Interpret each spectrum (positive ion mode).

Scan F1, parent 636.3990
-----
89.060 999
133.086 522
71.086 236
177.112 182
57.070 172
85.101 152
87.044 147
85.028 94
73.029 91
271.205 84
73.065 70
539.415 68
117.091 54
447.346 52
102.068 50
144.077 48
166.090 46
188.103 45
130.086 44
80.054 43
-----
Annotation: C28H62NO12S+; most likely C28H58O12S as [M+NH4]+. No structure assigned. This scan alone may not settle the call. Confidence 0.74. Retention 361 s.
Ranked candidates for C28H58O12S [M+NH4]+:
CCCCCCCCCCCCOCCOCCOCCOCCOCCOCCOCCOCCOS(=O)(=O)O: 0.36
other: 0.64
Peak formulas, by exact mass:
539.415 C28H59O9+
271.205 C19H27O+
177.112 C8H17O4+
166.090 C6H16NO2S+
117.091 C6H13O2+
89.060 C4H9O2+
87.044 C4H7O2+
85.101 C6H13+
85.028 C4H5O2+
73.065 C4H9O+
73.029 C3H5O2+
71.086 C5H11+
57.070 C4H9+

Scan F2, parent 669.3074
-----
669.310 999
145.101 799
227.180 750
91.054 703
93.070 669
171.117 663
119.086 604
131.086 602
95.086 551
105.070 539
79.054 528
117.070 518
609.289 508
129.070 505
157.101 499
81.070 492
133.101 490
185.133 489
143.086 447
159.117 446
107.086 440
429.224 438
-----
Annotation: Formula candidates: C28H49N2O16+ 0.41. Precursor loses C2H4O2 to 609.289. By mass alone: 171.117 C13H15+, 159.117 C12H15+, 157.101 C12H13+, 145.101 C11H13+, 143.086 C11H11+, 131.086 C10H11+, 129.070 C10H9+, 119.086 C9H11+, 117.070 C9H9+, 107.086 C8H11+, 105.070 C8H9+, 95.086 C7H11+, 93.070 C7H9+, 91.054 C7H7+, 81.070 C6H9+, 79.054 C6H7+. Retention 357 s.

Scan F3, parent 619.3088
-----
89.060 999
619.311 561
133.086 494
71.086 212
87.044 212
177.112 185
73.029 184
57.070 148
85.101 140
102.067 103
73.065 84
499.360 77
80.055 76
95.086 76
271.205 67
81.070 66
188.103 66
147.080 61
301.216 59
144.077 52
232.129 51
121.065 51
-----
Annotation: Formula candidates: C33H47O11+ 0.20. By mass alone: 121.065 C8H9O+, 95.086 C7H11+, 89.060 C4H9O2+, 87.044 C4H7O2+, 85.101 C6H13+, 81.070 C6H9+, 73.065 C4H9O+, 73.029 C3H5O2+, 71.086 C5H11+, 57.070 C4H9+. Retention 360 s.

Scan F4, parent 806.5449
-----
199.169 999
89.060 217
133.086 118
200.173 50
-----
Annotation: [M+NH4]+ of C38H76O16, probably CCCCCCCCCC(=O)OCCOCCOCCOCCOCCOCCOCCOCCOCCOCCOCCOCCOCCOCCO. Confidence 0.73. Retention 356 s.
Ranked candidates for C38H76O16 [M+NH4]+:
CCCCCCCCCC(=O)OCCOCCOCCOCCOCCOCCOCCOCCOCCOCCOCCOCCOCCOCCO: 0.73
other: 0.27
Peak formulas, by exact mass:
199.169 C12H23O2+
89.060 C4H9O2+

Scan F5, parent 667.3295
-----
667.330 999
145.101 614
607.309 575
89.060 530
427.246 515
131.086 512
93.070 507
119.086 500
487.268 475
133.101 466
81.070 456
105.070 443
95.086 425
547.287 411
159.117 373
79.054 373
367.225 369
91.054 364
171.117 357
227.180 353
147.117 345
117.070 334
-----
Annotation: C32H52NaO13+; most likely C32H52O13 as [M+Na]+. No structure assigned. Another ion of the same compound would help confirm this. Confidence 0.80. Retention 359 s.
Peak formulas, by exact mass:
667.330 C32H52NaO13+ precursor
607.309 C30H48NaO11+
547.287 C28H44NaO9+
487.268 C26H40NaO7+
427.246 C24H36NaO5+
367.225 C22H32NaO3+
227.180 C17H23+
171.117 C13H15+
159.117 C12H15+
147.117 C11H15+
145.101 C11H13+
131.086 C10H11+
119.086 C9H11+
117.070 C9H9+
105.070 C8H9+
95.086 C7H11+
93.070 C7H9+
91.054 C7H7+
89.060 C4H9O2+
81.070 C6H9+
79.054 C6H7+

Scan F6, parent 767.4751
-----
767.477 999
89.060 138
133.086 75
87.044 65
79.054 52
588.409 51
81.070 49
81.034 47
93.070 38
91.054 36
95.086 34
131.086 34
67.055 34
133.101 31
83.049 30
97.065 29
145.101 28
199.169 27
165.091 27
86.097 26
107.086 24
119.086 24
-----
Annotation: By mass alone: 145.101 C11H13+, 131.086 C10H11+, 119.086 C9H11+, 107.086 C8H11+, 97.065 C6H9O+, 95.086 C7H11+, 93.070 C7H9+, 91.054 C7H7+, 89.060 C4H9O2+, 87.044 C4H7O2+, 86.097 C5H12N+, 83.049 C5H7O+, 81.070 C6H9+, 81.034 C5H5O+, 79.054 C6H7+, 67.055 C5H7+. Retention 356 s.

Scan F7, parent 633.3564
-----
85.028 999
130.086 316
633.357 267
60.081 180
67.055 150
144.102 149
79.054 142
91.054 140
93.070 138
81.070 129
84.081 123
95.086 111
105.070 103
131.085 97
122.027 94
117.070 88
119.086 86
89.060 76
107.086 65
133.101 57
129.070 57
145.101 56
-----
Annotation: Formula candidates: C34H53N2O7S+ 0.29. By mass alone: 145.101 C11H13+, 144.102 C7H14NO2+, 131.085 C10H11+, 130.086 C6H12NO2+, 129.070 C10H9+, 119.086 C9H11+, 117.070 C9H9+, 107.086 C8H11+, 105.070 C8H9+, 95.086 C7H11+, 93.070 C7H9+, 91.054 C7H7+, 89.060 C4H9O2+, 85.028 C4H5O2+, 84.081 C5H10N+, 81.070 C6H9+, 79.054 C6H7+, 67.055 C5H7+, 60.081 C3H10N+. Retention 358 s.

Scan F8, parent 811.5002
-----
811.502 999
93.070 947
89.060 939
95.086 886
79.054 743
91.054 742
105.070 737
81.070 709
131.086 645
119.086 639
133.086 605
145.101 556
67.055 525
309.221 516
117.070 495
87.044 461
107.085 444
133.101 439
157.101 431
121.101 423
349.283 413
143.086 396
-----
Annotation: Tentatively CCCCCCCCCC(=O)OCCOCCOCCOCCOCCOCCOCCOCCOCCOCCOCCOCCOCCOCCO (C38H76O16, [M+Na]+). Class: Fatty Acyls. Another ion of the same compound would help confirm this. Confidence 0.68. Retention 356 s.
Peak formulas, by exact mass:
811.502 C38H76NaO16+ precursor
309.221 C22H29O+
157.101 C12H13+
145.101 C11H13+
143.086 C11H11+
131.086 C10H11+
121.101 C9H13+
119.086 C9H11+
117.070 C9H9+
107.085 C8H11+
105.070 C8H9+
95.086 C7H11+
93.070 C7H9+
91.054 C7H7+
89.060 C4H9O2+
87.044 C4H7O2+
81.070 C6H9+
79.054 C6H7+
67.055 C5H7+

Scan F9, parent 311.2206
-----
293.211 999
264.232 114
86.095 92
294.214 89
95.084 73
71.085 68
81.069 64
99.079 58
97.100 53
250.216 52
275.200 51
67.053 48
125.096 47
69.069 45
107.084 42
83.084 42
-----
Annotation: C18H31O4+; most likely C18H30O4 as [M+H]+. No structure assigned. Confidence 0.83. Retention 361 s.
Peak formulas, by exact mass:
293.211 C18H29O3+
275.200 C18H27O2+
125.096 C8H13O+
71.085 C5H11+
69.069 C5H9+
67.053 C5H7+

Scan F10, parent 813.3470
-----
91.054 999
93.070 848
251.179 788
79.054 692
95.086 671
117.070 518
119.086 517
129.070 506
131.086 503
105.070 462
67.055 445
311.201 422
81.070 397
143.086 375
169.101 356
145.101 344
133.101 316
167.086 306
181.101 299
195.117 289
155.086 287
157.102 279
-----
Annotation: By mass alone: 169.101 C13H13+, 157.102 C12H13+, 155.086 C12H11+, 145.101 C11H13+, 143.086 C11H11+, 131.086 C10H11+, 129.070 C10H9+, 119.086 C9H11+, 117.070 C9H9+, 105.070 C8H9+, 95.086 C7H11+, 93.070 C7H9+, 91.054 C7H7+, 81.070 C6H9+, 79.054 C6H7+, 67.055 C5H7+. Retention 355 s.

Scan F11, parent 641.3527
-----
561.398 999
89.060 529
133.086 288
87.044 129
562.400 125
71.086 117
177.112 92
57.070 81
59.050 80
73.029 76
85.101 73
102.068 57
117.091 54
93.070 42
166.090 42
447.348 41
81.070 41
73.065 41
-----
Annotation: Precursor loses SO3 to 561.398. By mass alone: 117.091 C6H13O2+, 89.060 C4H9O2+, 87.044 C4H7O2+, 85.101 C6H13+, 73.029 C3H5O2+, 71.086 C5H11+, 59.050 C3H7O+, 57.070 C4H9+. Retention 361 s.

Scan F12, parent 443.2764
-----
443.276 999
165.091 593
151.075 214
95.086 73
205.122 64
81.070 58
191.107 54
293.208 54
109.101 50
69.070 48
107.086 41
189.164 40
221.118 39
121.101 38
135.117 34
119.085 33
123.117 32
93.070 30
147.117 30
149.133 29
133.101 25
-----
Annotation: Ion formula probably C25H40NaO5+. Confidence 0.59. Retention 359 s.
Peak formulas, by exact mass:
443.276 C25H40NaO5+ precursor
293.208 C16H30NaO3+
221.118 C13H17O3+
205.122 C13H17O2+
191.107 C12H15O2+
189.164 C14H21+
165.091 C10H13O2+
151.075 C9H11O2+
149.133 C11H17+
147.117 C11H15+
135.117 C10H15+
123.117 C9H15+
121.101 C9H13+
119.085 C9H11+
109.101 C8H13+
107.086 C8H11+
95.086 C7H11+
93.070 C7H9+
81.070 C6H9+
69.070 C5H9+

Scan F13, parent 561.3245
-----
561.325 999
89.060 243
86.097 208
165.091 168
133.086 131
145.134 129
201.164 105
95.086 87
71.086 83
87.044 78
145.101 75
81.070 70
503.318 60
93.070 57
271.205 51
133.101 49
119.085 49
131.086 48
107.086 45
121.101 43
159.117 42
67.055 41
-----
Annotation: Formula candidates: C24H45N6O9+ 0.10. By mass alone: 159.117 C12H15+, 145.134 C7H17N2O+, 145.101 C11H13+, 131.086 C10H11+, 121.101 C9H13+, 119.085 C9H11+, 107.086 C8H11+, 95.086 C7H11+, 93.070 C7H9+, 89.060 C4H9O2+, 87.044 C4H7O2+, 86.097 C5H12N+, 81.070 C6H9+, 71.086 C5H11+, 67.055 C5H7+. Retention 358 s.

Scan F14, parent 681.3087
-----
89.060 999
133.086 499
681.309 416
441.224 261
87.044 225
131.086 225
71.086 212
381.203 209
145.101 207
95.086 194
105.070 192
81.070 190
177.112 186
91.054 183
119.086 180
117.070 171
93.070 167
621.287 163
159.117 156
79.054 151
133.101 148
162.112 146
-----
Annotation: Formula candidates: C32H50NaO14+ 0.28. Precursor loses C2H4O2 to 621.287. By mass alone: 162.112 C7H16NO3+, 159.117 C12H15+, 145.101 C11H13+, 131.086 C10H11+, 119.086 C9H11+, 117.070 C9H9+, 105.070 C8H9+, 95.086 C7H11+, 93.070 C7H9+, 91.054 C7H7+, 89.060 C4H9O2+, 87.044 C4H7O2+, 81.070 C6H9+, 79.054 C6H7+, 71.086 C5H11+. Retention 360 s.

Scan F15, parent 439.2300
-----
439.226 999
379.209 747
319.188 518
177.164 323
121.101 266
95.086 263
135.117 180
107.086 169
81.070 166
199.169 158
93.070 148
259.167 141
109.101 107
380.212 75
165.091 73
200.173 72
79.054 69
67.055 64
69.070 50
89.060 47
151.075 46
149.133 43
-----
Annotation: Formula candidates: C21H36NaO8+ 0.23. Precursor loses C2H4O2 to 379.209, C6H12O6 to 259.167. By mass alone: 149.133 C11H17+, 135.117 C10H15+, 121.101 C9H13+, 109.101 C8H13+, 107.086 C8H11+, 95.086 C7H11+, 93.070 C7H9+, 89.060 C4H9O2+, 81.070 C6H9+, 79.054 C6H7+, 69.070 C5H9+, 67.055 C5H7+. Retention 356 s.

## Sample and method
Organism or sample type: Homo sapiens
Acquired on: Q Exactive
Study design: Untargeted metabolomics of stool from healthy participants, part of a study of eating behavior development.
Sample metadata: method: C18 RP-UHPLC, Q Exactive, positive mode; material: stool; clinical group: healthy; extract: ethanol-water (9:1)
Study: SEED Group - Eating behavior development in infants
Tags: Metabolomics
